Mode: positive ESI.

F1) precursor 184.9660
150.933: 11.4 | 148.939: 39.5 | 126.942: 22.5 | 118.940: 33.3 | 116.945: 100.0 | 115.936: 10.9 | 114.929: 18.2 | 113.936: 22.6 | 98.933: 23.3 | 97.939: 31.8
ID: Reads as inorganic or metal-containing ion. Observed at 591 s.

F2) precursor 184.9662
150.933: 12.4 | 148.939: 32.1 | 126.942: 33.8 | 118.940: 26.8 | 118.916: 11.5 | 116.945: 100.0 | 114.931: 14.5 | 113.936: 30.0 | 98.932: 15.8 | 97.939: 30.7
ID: Reads as inorganic or metal-containing ion. Observed at 594 s.

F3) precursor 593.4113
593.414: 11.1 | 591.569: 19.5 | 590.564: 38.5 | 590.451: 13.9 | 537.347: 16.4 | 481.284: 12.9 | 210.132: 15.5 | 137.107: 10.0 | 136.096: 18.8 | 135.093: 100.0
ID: Mass differences fit C4H8 to 537.347. By mass alone: 137.107 C8H13N2+. Observed at 461 s.

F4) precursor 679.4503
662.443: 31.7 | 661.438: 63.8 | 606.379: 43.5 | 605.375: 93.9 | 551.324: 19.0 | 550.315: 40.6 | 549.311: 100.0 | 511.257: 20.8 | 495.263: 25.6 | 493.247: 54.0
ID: Mass differences fit H2O to 661.438. Observed at 420 s.

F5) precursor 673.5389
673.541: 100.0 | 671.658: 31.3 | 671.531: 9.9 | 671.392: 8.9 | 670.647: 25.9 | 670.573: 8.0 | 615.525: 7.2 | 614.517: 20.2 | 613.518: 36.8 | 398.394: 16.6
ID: Mass differences fit C2H4O2 to 613.518. Observed at 535 s.

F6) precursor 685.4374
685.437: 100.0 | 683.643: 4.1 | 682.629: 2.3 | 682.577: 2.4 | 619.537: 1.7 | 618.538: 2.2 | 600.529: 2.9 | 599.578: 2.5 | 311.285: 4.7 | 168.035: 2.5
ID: The ion is C42H63NaO4P+. This ion alone may not settle the call. Observed at 511 s.

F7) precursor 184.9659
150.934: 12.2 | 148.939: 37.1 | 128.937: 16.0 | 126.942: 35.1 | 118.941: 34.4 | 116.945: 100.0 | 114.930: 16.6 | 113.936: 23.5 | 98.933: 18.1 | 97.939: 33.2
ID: Reads as inorganic or metal-containing ion. Observed at 592 s.

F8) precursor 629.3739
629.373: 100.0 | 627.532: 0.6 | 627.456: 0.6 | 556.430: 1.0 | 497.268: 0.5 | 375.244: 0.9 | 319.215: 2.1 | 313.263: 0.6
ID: Ion C38H55NaO4P+, likely [M+Na]+ of C38H55O4P; structure open. Likely class: Organic phosphoric acids and derivatives. This ion alone may not settle the call. Observed at 440 s.

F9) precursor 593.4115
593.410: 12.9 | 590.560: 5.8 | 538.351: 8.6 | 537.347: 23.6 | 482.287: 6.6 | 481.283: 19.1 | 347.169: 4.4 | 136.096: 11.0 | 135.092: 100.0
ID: Mass differences fit C4H8 to 537.347. By mass alone: 135.092 C8H11N2+. Observed at 456 s.

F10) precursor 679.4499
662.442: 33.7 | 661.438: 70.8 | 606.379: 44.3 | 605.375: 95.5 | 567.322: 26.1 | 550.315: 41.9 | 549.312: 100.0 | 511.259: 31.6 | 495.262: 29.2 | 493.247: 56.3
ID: Mass differences fit H2O to 661.438. Observed at 419 s.

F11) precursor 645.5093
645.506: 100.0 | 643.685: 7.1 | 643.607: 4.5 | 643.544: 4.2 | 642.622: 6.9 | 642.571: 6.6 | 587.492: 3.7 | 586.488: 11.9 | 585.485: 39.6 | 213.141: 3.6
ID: Ion formula probably C40H69O6+. A better scan would help confirm this. Observed at 504 s.

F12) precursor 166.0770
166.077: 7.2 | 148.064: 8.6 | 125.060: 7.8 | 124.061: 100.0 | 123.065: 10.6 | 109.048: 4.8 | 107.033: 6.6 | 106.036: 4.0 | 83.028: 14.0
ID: Unknown. Observed at 560 s.

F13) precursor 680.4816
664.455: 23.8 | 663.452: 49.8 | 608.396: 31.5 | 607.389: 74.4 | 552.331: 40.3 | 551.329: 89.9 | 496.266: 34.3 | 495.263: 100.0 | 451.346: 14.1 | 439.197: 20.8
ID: Ion formula probably C42H67NO4P+. Observed at 478 s.

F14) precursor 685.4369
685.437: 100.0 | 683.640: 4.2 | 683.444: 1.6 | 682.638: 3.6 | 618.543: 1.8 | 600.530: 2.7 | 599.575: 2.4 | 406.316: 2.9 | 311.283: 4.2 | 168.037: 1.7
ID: The ion is C42H63NaO4P+. This ion alone may not settle the call. Observed at 513 s.

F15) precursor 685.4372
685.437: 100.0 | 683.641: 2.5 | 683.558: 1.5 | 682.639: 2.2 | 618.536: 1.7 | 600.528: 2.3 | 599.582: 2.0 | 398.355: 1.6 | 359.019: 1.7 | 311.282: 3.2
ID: The ion is C42H63NaO4P+. This ion alone may not settle the call. Observed at 510 s.

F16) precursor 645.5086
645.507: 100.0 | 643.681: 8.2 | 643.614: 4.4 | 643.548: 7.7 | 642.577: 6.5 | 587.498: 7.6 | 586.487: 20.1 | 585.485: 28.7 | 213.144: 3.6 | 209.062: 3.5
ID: Ion formula probably C40H69O6+. A better scan would help confirm this. Observed at 501 s.

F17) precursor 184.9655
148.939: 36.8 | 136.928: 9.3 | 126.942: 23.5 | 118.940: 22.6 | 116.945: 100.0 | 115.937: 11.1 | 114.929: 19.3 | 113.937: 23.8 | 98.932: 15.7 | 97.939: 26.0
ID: Reads as inorganic or metal-containing ion. Observed at 589 s.

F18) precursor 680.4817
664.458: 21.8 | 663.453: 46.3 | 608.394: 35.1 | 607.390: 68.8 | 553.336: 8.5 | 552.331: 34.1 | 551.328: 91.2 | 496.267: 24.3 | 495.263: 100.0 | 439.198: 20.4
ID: Ion formula probably C42H67NO4P+. Observed at 476 s.

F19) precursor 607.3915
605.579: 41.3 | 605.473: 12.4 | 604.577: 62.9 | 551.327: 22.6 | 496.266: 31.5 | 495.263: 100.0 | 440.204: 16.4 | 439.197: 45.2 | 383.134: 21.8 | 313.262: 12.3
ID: Ion formula probably C38H56O4P+. A better scan would help confirm this. Some main peaks are unassigned, so the spectrum may be mixed. Observed at 446 s.

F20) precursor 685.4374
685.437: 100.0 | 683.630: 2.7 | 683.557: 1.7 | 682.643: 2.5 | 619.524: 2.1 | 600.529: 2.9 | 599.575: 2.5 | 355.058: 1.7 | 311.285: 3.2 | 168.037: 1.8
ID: The ion is C42H63NaO4P+. This ion alone may not settle the call. Observed at 508 s.

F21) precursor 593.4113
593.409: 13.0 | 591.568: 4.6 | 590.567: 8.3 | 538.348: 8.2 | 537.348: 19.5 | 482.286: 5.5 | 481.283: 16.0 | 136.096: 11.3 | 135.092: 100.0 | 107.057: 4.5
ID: Mass differences fit C4H8 to 537.348. By mass alone: 135.092 C8H11N2+. Observed at 459 s.

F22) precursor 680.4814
664.459: 29.0 = C42H65O4P+• | 663.455: 49.2 = C42H64O4P+ (NH3 lost) | 608.393: 35.4 | 607.390: 86.5 = C38H56O4P+ (C4H11N lost) | 552.331: 48.6 | 551.328: 100.0 = C34H48O4P+ | 496.266: 34.4 | 495.262: 100.0 | 451.348: 26.2 | 439.198: 28.4
ID: Ion formula probably C42H67NO4P+. Likely class: Organic phosphoric acids and derivatives. Observed at 479 s.

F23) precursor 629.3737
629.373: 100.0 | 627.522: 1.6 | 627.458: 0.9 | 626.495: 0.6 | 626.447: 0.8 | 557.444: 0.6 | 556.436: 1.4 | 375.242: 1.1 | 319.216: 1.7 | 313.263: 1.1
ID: Ion formula probably C38H55NaO4P+. This ion alone may not settle the call. Observed at 439 s.

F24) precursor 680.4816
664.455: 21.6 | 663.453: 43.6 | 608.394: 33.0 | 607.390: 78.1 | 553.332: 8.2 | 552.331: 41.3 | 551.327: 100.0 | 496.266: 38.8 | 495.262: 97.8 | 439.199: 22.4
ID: [M+NH4]+ of C42H63O4P, probably Tris(2,4-di-tert-butylphenyl)phosphate, CC(C)(C)c1ccc(OP(=O)(Oc2ccc(C(C)(C)C)cc2C(C)(C)C)Oc2ccc(C(C)(C)C)cc2C(C)(C)C)c(C(C)(C)C)c1. Observed at 475 s.

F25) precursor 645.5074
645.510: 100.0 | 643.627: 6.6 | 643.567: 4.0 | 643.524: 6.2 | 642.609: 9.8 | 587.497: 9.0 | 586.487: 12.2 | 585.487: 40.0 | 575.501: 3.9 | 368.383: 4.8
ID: Ion formula probably C40H69O6+. A better scan would help confirm this. Observed at 503 s.

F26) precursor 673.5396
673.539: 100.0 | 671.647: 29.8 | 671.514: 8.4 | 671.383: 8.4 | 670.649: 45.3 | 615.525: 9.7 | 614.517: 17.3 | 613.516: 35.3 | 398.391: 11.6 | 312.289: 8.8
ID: Mass differences fit C2H4O2 to 613.516. Observed at 530 s.

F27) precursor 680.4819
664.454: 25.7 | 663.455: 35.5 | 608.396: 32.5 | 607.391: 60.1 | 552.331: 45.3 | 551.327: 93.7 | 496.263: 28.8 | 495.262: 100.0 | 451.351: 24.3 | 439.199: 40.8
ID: Ion formula probably C42H67NO4P+. Observed at 481 s.

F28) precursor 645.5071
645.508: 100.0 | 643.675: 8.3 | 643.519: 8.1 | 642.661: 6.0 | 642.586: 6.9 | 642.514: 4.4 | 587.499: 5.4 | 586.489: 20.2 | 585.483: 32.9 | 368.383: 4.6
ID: Ion formula probably C40H69O6+. A better scan would help confirm this. Observed at 506 s.

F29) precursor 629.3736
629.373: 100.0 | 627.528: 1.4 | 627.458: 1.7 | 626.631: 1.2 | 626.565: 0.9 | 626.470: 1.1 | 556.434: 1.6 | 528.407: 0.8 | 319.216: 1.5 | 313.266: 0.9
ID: Ion formula probably C38H55NaO4P+. This ion alone may not settle the call. Observed at 438 s.

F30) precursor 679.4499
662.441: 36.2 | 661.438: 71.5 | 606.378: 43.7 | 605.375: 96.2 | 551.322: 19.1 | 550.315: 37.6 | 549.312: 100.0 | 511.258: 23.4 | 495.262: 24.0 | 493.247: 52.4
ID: Mass differences fit H2O to 661.438. Ranked ion formulas (unconfirmed): C35H69O8P2+, score 0.24. Observed at 416 s.

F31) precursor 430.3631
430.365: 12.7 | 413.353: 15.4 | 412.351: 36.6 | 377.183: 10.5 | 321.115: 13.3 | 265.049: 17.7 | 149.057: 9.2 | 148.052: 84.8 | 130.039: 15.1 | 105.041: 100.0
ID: Mass differences fit H2O to 412.351. Observed at 368 s.

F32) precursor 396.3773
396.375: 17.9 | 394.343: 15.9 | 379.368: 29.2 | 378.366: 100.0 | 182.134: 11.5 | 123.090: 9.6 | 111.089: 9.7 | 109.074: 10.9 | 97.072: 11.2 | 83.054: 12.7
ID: Mass differences fit H2O to 378.366. Observed at 377 s.

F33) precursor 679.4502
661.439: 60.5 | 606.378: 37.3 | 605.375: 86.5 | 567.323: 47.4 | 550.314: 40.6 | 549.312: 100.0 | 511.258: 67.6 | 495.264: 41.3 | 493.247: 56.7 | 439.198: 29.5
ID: Mass differences fit H2O to 661.439. Observed at 422 s.

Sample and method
Sample origin: Moorena bouillonii
MS platform: impact HD
Extract: dichloromethane-methanol (2:1)
Latitude and longitude as deposited: 16.85 N, 112.35 E
Material: cyanobacterial biomass
Setting: Paracel Islands
Shrimp association: shrimp
Data set: Moorena bouillonii extracts
MassIVE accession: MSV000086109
